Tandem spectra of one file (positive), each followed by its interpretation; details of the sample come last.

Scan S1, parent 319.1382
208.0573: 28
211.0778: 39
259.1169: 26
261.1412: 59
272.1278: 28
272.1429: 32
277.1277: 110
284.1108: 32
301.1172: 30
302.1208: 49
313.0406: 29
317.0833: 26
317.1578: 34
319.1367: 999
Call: Losses from the precursor: C2H2O to 277.1277, C2H4O2 to 259.1169. Retention 94 s.

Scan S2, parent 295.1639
83.0484: 38 <C5H7O+>
101.0588: 38 <C5H9O2+>
103.0360: 17
133.0791: 52
144.0818: 71
168.1019: 18 <C9H14NO2+>
171.0826: 15
182.0693: 14
195.1116: 164 <C10H15N2O2+>
196.1147: 16
197.1304: 14
248.1021: 27
293.1551: 20
295.1640: 999 <precursor>
Call: [M+H]+ of C15H22N2O4; a weak lead is H-Leu-Tyr-OH, CC(C)CC(N)C(=O)NC(Cc1ccc(O)cc1)C(=O)O or something close to it. A better scan would help confirm this. Confidence 0.52. Retention 97 s.
Candidates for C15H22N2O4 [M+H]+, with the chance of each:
H-Leu-Tyr-OH, CC(C)CC(N)C(=O)NC(Cc1ccc(O)cc1)C(=O)O, p=0.52
Ile-Tyr, CCC(C)C(N)C(=O)NC(Cc1ccc(O)cc1)C(=O)O, p=0.09
something else, p=0.39

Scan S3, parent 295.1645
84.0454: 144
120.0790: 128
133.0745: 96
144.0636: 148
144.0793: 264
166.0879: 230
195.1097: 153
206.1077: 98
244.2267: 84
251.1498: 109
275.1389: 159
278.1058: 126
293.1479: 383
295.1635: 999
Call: Tentative composition C15H23N2O4+. Retention 93 s.

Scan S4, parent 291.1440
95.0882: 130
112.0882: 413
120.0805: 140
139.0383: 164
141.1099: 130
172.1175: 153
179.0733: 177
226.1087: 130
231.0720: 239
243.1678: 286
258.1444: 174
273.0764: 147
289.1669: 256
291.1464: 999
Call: Low-mass fragments fit 120.0805 C8H10N+. Possible markers: 120.0805 (phenylalanine immonium). Retention 106 s.

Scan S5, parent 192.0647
128.0473: 49
132.0440: 53 <C8H6NO+ loss of C2H4O2>
146.0592: 999 <C9H8NO+ loss of CH2O2>
147.0616: 74
174.0547: 235 <C10H8NO2+ loss of H2O>
175.0561: 58
192.0638: 428 <precursor>
Call: [M+H]+ of C10H9NO3; best candidate, uncertain: (2-oxo-2,3-dihydro-1H-indol-3-yl)acetic acid, O=C(O)CC1C(O)=Nc2ccccc21. Likely class: Indoles and derivatives. Confidence 0.53. Retention 116 s.
Candidates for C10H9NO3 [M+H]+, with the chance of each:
(2-oxo-2,3-dihydro-1H-indol-3-yl)acetic acid, O=C(O)CC1C(O)=Nc2ccccc21, p=0.53
4-hydroxy-1,2-dihydroquinoline-2-carboxylic acid, O=C(O)C1C=C(O)c2ccccc2N1, p=0.03
something else, p=0.44

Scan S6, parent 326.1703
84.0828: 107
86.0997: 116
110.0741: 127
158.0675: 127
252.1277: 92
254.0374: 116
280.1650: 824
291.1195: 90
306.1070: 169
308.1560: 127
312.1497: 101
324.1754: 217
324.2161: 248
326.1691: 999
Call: Tentative composition C15H24N3O5+. Retention 101 s.

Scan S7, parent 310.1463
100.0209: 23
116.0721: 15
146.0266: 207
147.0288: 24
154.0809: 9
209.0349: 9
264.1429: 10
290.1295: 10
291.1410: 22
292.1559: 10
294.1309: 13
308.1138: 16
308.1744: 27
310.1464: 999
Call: Candidate ion formulas, none certain: C16H24NO3S+, score 0.17. Retention 100 s.

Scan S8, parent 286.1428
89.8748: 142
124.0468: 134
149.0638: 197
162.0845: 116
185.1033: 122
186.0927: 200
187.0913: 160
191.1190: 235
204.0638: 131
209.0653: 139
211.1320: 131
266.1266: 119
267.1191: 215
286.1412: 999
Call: Tentative composition C17H20NO3+. A better scan would help confirm this. Retention 108 s.

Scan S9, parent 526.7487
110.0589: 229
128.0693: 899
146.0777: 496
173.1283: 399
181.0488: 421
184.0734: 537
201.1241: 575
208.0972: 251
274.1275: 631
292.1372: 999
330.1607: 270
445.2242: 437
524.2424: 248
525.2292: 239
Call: Unknown. Retention 109 s.

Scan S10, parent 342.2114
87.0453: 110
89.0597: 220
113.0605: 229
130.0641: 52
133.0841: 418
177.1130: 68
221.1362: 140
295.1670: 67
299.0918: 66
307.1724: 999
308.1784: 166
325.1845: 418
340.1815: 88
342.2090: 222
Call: Losses from the precursor: NH3 to 325.1845. Low-mass fragments fit 130.0641 C9H8N+, 89.0597 C4H9O2+. Possible markers: 89.0597 (polyethylene glycol unit). Retention 121 s.

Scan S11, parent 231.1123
125.0767: 69
142.0716: 69
143.0733: 127 <C10H9N+•>
154.0611: 89
158.0951: 729 <C11H12N+ loss of C2H3NO2>
159.1015: 130
168.1022: 75
185.1066: 69 <C12H13N2+ loss of CH2O2>
188.0691: 334 <C11H10NO2+ loss of C2H5N>
189.1114: 75
214.0854: 401 <C13H12NO2+ loss of NH3>
215.0878: 157
222.1129: 86
231.1120: 999 <precursor>
Call: [M+H]+ of C13H14N2O2; a weak lead is Tetrahydroharman-3-carboxylic acid, CC1NC(C(=O)O)Cc2c1[nH]c1ccccc21 or something close to it. Confidence 0.58. Retention 103 s.
Candidates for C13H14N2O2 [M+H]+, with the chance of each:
Tetrahydroharman-3-carboxylic acid, CC1NC(C(=O)O)Cc2c1[nH]c1ccccc21, p=0.43
something else, p=0.57

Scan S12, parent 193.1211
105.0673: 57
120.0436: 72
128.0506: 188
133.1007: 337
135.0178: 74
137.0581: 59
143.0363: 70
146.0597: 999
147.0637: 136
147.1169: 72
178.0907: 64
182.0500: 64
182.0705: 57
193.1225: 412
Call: Tentative composition C12H17O2+. A better scan would help confirm this. Retention 112 s.

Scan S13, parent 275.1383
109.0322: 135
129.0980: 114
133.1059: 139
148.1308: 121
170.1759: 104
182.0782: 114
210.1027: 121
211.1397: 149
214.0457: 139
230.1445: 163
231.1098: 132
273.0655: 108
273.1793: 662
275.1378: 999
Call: Tentative composition C15H19N2O3+. A better scan would help confirm this. Some main peaks are unassigned, so the spectrum may be mixed. Retention 114 s.

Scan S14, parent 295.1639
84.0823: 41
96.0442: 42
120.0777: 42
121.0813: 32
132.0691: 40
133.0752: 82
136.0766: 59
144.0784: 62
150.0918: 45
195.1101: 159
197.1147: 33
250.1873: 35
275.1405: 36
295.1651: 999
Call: Tentative composition C15H23N2O4+. A better scan would help confirm this. Retention 98 s.

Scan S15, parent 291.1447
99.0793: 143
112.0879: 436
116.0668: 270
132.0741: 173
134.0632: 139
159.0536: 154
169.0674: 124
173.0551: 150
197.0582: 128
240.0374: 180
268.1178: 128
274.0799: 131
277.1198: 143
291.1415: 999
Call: Not annotated. Retention 108 s.

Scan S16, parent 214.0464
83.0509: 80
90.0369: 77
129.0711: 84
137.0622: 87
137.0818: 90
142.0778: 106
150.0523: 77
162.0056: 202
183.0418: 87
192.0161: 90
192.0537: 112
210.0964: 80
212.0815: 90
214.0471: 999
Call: Tentative composition C10H9NNaO3+. Another ion of the same compound would help confirm this. Retention 119 s.

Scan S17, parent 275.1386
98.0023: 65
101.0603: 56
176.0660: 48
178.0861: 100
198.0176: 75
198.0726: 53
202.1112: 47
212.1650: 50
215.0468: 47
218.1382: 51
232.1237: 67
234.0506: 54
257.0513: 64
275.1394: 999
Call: Tentative composition C15H19N2O3+. Retention 113 s.

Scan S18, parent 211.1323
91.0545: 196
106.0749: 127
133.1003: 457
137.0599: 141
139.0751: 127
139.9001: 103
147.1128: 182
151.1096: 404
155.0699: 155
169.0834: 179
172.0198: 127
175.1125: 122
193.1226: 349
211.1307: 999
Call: Ion formula C12H19O3+; adduct and structure open. Retention 122 s.

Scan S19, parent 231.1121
84.0798: 79 <C5H10N+>
130.0662: 115
143.0746: 119
144.0798: 50
157.0840: 57
158.0959: 543 <C11H12N+ loss of C2H3NO2>
159.0991: 79
168.0824: 96
172.0777: 57
188.0399: 59
188.0691: 96 <C11H10NO2+ loss of C2H5N>
205.0487: 59
214.0859: 322 <C13H12NO2+ loss of NH3>
231.1132: 999 <precursor>
Call: Ion C13H15N2O2+, likely [M+H]+ of C13H14N2O2; structure open. Confidence 0.80. Retention 102 s.
Candidates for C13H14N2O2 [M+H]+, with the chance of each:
Tetrahydroharman-3-carboxylic acid, CC1NC(C(=O)O)Cc2c1[nH]c1ccccc21, p=0.41
something else, p=0.59

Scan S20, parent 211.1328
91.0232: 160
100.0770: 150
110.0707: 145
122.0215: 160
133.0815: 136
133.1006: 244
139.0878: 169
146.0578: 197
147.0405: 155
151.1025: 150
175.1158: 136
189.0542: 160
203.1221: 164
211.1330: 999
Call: Tentative composition C12H19O3+. Some main peaks are unassigned, so the spectrum may be mixed. Retention 113 s.

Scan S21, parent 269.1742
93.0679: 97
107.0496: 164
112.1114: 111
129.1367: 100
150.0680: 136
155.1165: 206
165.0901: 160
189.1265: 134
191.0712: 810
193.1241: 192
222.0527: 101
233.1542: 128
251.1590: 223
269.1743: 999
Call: Ion formula C15H25O4+; adduct and structure open. A better scan would help confirm this. Retention 117 s.

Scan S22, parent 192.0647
118.0646: 50 <C8H8N+ loss of C2H2O3>
128.0467: 76
146.0598: 999 <C9H8NO+ loss of CH2O2>
147.0621: 72
152.8447: 31
175.1106: 37
177.0224: 34
192.0638: 961 <precursor>
Call: Likely (2-oxo-2,3-dihydro-1H-indol-3-yl)acetic acid, O=C(O)CC1C(O)=Nc2ccccc21 (C10H9NO3, [M+H]+). Likely class: Indoles and derivatives. A better scan would help confirm this. Confidence 0.82. Retention 113 s.
Candidates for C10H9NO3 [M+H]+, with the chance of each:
(2-oxo-2,3-dihydro-1H-indol-3-yl)acetic acid, O=C(O)CC1C(O)=Nc2ccccc21, p=0.82
something else, p=0.18

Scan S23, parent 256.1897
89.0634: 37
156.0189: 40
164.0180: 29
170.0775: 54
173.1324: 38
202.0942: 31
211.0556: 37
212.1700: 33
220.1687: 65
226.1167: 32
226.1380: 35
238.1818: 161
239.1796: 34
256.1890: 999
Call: Tentative composition C14H26NO3+. A better scan would help confirm this. Retention 102 s.

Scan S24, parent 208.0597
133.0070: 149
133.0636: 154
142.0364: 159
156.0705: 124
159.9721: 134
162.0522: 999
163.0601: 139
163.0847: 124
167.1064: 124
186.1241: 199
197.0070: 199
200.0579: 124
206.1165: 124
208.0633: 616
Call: No confident match or formula. Retention 100 s.

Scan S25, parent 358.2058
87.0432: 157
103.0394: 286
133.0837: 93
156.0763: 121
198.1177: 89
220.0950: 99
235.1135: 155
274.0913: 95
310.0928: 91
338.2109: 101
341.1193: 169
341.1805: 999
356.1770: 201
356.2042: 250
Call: Low-mass fragments fit 156.0763 C6H10N3O2+, 87.0432 C4H7O2+. Retention 106 s.

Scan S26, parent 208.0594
109.1018: 51
121.0649: 42 <C8H9O+ loss of C2HNO3>
131.9798: 54
142.0993: 68
144.0442: 58 <C9H6NO+ loss of CH2O2 + H2O>
147.1180: 54
156.0830: 44
162.0538: 999 <C9H8NO2+ loss of CH2O2>
163.0602: 87
166.9259: 51
190.0481: 205
196.0470: 44
202.0506: 42
208.0582: 351 <precursor>
Call: Ion C10H10NO4+, likely [M+H]+ of C10H9NO4; structure open. A better scan would help confirm this. Confidence 0.89. Retention 99 s.

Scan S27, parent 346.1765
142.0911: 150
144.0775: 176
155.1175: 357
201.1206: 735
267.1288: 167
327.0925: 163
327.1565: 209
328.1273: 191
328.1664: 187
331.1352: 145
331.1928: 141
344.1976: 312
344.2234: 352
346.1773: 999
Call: Losses from the precursor: H2O to 328.1664. Low-mass fragments fit 155.1175 C8H15N2O+. Retention 111 s.

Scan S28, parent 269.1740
107.0488: 76 <C7H7O+>
133.1016: 42 <C10H13+>
135.0786: 40
155.1182: 39
165.0876: 54
189.1328: 41
191.0695: 172
191.1405: 43
193.1220: 74 <C12H17O2+ loss of C3H8O2>
215.1429: 43 <C15H19O+ loss of 3 H2O>
233.1529: 158 <C15H21O2+ loss of 2 H2O>
251.1635: 132 <C15H23O3+ loss of H2O>
252.1665: 40
269.1743: 999 <precursor>
Call: Ion C15H25O4+, likely [M+H]+ of C15H24O4; structure open. A better scan would help confirm this. Confidence 0.82. Retention 116 s.
Candidates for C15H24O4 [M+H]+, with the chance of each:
Deoxydihydro-artemisinin, CC1CCC2C(C)C(O)OC3OC4(C)CCC1C32O4, p=0.09
CC1CCC2C(C)COC3OC4(C)CCC1C32OO4, p=0.03
something else, p=0.88

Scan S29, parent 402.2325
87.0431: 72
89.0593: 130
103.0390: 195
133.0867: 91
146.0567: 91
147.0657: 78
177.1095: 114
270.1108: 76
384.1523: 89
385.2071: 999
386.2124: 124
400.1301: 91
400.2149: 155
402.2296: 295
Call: Candidate ion formulas, none certain: C16H36NO10+, score 0.60. Under C16H36NO10+: fragment formulas: 385.2071 C16H33O10+, 103.0390 C4H7O3+, 89.0593 C4H9O2+, 87.0431 C4H7O2+. Retention 120 s.

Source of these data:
Organism: Mus musculus
MS platform: Bruker impact HD (Q-TOF)
Preparation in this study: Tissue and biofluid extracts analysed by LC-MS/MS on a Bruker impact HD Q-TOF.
Run details: time: embryonic day 17.5; treatment: saline (vehicle control); material: feces
Title: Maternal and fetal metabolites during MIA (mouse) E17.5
Keywords: Microbiome, pregnancy, fetomaternal
